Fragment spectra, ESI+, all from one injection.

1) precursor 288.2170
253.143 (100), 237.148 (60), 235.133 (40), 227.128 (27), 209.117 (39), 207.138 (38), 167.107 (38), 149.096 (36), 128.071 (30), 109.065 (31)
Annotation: Tentative composition C15H30NO4+. RT 2.9 min.
Peak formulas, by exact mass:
  m/z 207.138 C13H19O2+ (C2H11NO2 lost)
  m/z 149.096 C10H13O+ (C5H17NO3 lost)
  m/z 109.065 C7H9O+ (C8H21NO3 lost)

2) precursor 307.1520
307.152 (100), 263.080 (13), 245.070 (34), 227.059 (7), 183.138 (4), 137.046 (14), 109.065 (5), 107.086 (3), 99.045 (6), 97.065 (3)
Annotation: Likely formula C15H24O5 ([M+Na]+, ion C15H24NaO5+). RT 3.0 min.

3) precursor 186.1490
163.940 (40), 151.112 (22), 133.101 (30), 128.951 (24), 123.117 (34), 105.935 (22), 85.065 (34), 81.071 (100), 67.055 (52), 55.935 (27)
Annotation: Likely formula C10H16O2 ([M+NH4]+, ion C10H20NO2+). RT 3.0 min.
Peak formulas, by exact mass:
  m/z 151.112 C10H15O+ (H2O + NH3 lost)
  m/z 133.101 C10H13+ (2 H2O + NH3 lost)
  m/z 123.117 C9H15+ (CH5NO2 lost)
  m/z 85.065 C5H9O+ (C5H11NO lost)
  m/z 81.071 C6H9+ (C4H11NO2 lost)
  m/z 67.055 C5H7+ (C5H13NO2 lost)

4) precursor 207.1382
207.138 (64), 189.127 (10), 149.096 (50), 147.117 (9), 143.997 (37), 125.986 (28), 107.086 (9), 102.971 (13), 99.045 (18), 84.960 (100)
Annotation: Composition C13H19O2+; not identified further. Much of the strong signal is not assigned to this ion. RT 3.0 min.

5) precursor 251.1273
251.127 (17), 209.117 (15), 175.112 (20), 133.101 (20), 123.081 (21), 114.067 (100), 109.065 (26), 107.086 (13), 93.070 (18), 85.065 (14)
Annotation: Tentative composition C14H19O4+. RT 2.9 min.
Peak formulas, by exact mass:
  m/z 251.127 precursor
  m/z 209.117 C12H17O3+ (C2H2O lost)
  m/z 175.112 C12H15O+ (C2H4O3 lost)
  m/z 133.101 C10H13+ (C4H6O4 lost)
  m/z 123.081 C8H11O+ (C6H8O3 lost)
  m/z 109.065 C7H9O+ (C7H10O3 lost)
  m/z 107.086 C8H11+ (C6H8O4 lost)
  m/z 93.070 C7H9+ (C7H10O4 lost)
  m/z 85.065 C5H9O+ (C9H10O3 lost)

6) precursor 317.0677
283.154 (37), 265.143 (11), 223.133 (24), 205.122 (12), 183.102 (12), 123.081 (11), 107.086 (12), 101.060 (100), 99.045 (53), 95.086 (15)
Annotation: Small ions: 123.081 C8H11O+, 107.086 C8H11+, 101.060 C5H9O2+, 99.045 C5H7O2+, 95.086 C7H11+. RT 2.9 min.

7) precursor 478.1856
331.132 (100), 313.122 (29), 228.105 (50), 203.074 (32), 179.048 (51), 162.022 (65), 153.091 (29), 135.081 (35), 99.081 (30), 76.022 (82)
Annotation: Likely formula C19H31N3O9S ([M+H]+, ion C19H32N3O9S+). Class: Carboxylic acids and derivatives. RT 2.9 min.
Structure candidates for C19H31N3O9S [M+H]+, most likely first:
  CCCCCC(=O)C(CC(=O)O)SCC(NC(=O)CCC(N)C(=O)O)C(=O)NCC(=O)O (in silico), p=5%
  NC(CCC(=O)NC(CSC1CC(=O)OC1CCCCCO)C(=O)NCC(=O)O)C(=O)O (in silico), p=4%
  CCCCCC(=O)CC(SCC(NC(=O)CCC(N)C(=O)O)C(=O)NCC(=O)O)C(=O)O (in silico), p=3%
  other, p=88%
Peak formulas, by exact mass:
  m/z 313.122 C14H21N2O4S+ (C5H11NO5 lost)
  m/z 228.105 C11H18NO2S+
  m/z 203.074 C9H15O3S+
  m/z 162.022 C5H8NO3S+
  m/z 153.091 C9H13O2+
  m/z 135.081 C9H11O+
  m/z 99.081 C6H11O+
  m/z 76.022 C2H6NS+

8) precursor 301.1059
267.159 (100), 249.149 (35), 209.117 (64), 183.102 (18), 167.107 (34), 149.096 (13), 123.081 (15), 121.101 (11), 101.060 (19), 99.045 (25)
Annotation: Small ions: 149.096 C10H13O+, 123.081 C8H11O+, 121.101 C9H13+, 101.060 C5H9O2+, 99.045 C5H7O2+. RT 2.9 min.

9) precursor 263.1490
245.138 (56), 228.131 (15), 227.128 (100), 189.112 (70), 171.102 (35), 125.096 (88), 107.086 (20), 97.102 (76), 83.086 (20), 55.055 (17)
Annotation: Likely the lipid MG 9:1;O2 (C12H22O6, [M+H]+). RT 2.9 min.
Peak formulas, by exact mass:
  m/z 245.138 C12H21O5+ (H2O lost)
  m/z 227.128 C12H19O4+ (2 H2O lost)
  m/z 189.112 C9H17O4+ (C3H6O2 lost)
  m/z 171.102 C9H15O3+ (C3H8O3 lost)
  m/z 125.096 C8H13O+ (C4H10O5 lost)
  m/z 107.086 C8H11+ (C4H12O6 lost)
  m/z 97.102 C7H13+ (C5H10O6 lost)
  m/z 83.086 C6H11+ (C6H12O6 lost)
  m/z 55.055 C4H7+

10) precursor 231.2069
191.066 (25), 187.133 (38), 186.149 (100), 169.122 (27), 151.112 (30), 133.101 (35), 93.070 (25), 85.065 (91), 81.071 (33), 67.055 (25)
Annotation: Losses from the precursor: C2H7N to 186.149. Small ions: 85.065 C5H9O+. RT 3.0 min.

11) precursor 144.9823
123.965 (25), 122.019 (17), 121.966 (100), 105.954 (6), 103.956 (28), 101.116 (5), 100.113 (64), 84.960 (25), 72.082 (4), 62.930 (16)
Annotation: Likely inorganic or metal-containing ion. A better scan would help confirm this. RT 3.0 min.

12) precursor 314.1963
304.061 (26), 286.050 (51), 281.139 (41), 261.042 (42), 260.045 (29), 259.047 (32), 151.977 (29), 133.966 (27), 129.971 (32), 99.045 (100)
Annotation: Tentative composition C16H28NO5+. Much of the strong signal is not assigned to this ion. RT 2.9 min.

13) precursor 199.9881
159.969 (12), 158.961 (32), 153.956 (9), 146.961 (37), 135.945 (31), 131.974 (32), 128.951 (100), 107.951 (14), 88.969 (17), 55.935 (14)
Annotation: Likely inorganic or metal-containing ion. RT 3.0 min.

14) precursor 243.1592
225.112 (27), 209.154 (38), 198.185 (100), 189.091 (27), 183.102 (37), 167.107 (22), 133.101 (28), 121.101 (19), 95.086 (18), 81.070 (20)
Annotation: Likely formula C13H22O4 ([M+H]+, ion C13H23O4+). RT 3.0 min.
Peak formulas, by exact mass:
  m/z 183.102 C10H15O3+ (C3H8O lost)
  m/z 167.107 C10H15O2+ (C3H8O2 lost)
  m/z 133.101 C10H13+ (C3H10O4 lost)
  m/z 121.101 C9H13+ (C4H10O4 lost)
  m/z 95.086 C7H11+ (C6H12O4 lost)
  m/z 81.070 C6H9+ (C7H14O4 lost)

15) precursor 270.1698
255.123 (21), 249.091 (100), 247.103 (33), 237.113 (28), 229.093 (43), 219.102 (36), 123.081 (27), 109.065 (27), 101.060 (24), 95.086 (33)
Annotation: Tentative composition C14H24NO4+. RT 3.0 min.
Peak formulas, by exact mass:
  m/z 123.081 C8H11O+ (C6H13NO3 lost)
  m/z 109.065 C7H9O+ (C7H15NO3 lost)
  m/z 101.060 C5H9O2+ (C9H15NO2 lost)
  m/z 95.086 C7H11+ (C7H13NO4 lost)

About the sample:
Species: Homo sapiens
Acquired on: Q Exactive
Study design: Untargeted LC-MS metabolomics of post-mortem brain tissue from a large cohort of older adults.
Material: brain tissue
Study: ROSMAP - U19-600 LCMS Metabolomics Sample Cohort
Tags: brain
